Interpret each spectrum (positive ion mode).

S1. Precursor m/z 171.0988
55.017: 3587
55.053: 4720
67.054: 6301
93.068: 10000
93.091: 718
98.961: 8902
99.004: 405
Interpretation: Ion formula probably C7H16NaO3+. (p = 0.66).
Peak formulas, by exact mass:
67.054 C5H7+
55.053 C4H7+
55.017 C3H3O+
Ranked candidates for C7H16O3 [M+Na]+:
Triethyl orthoformate, CCOC(OCC)OCC: 0.44
none of these: 0.56

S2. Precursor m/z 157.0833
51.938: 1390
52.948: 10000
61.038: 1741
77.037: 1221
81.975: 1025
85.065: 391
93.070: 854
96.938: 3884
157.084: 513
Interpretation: Likely inorganic or metal-containing ion. (p = 0.80).

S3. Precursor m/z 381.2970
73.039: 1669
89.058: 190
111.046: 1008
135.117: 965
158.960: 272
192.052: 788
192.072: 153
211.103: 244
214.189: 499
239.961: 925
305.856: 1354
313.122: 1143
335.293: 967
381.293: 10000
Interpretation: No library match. No formula scored well. By mass alone: 135.117 C10H15+, 89.058 C4H9O2+, 73.039 C2H5N2O+.

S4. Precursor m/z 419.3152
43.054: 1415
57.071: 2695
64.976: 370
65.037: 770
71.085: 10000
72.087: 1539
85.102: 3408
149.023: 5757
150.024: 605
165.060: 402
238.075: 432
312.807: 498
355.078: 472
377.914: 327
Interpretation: Ion formula probably C26H43O4+. This spectrum alone may not be enough to confirm it. (p = 0.77).
Peak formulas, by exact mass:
149.023 C8H5O3+
85.102 C6H13+
71.085 C5H11+
43.054 C3H7+

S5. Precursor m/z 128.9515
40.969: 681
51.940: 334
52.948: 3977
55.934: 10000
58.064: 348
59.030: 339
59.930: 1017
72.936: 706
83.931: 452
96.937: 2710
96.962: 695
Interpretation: Likely inorganic or metal-containing ion. (p = 0.80).

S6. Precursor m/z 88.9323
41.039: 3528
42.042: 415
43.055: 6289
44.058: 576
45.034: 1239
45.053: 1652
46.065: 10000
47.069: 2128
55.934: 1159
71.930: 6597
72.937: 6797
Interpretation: Probably not a sample metabolite as such: iron adduct ion, FeHO2+. (p = 0.97).

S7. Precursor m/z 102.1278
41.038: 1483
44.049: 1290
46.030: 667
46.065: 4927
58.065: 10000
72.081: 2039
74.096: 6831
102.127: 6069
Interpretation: [M+H]+ of C6H15N, probably Triethylamine, CCN(CC)CC. Class: Organonitrogen compounds. (p = 0.80).
Peak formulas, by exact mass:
102.127 precursor
74.096 C4H12N+
72.081 C4H10N+
58.065 C3H8N+
46.065 C2H8N+
44.049 C2H6N+
41.038 C3H5+
Ranked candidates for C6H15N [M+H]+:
Triethylamine, CCN(CC)CC: 0.80
none of these: 0.20

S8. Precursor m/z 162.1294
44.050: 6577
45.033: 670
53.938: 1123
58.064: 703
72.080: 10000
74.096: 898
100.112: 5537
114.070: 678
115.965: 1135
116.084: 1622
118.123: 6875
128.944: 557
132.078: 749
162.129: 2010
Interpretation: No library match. No formula scored well. By mass alone: 100.112 C6H14N+, 74.096 C4H12N+, 72.080 C4H10N+, 58.064 C3H8N+, 44.050 C2H6N+.

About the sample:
Sample origin: Homo sapiens
Instrument: 6545 Q-TOF LC/MS
Title: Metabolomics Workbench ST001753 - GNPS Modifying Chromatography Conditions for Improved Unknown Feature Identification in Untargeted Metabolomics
Keywords: GNPS
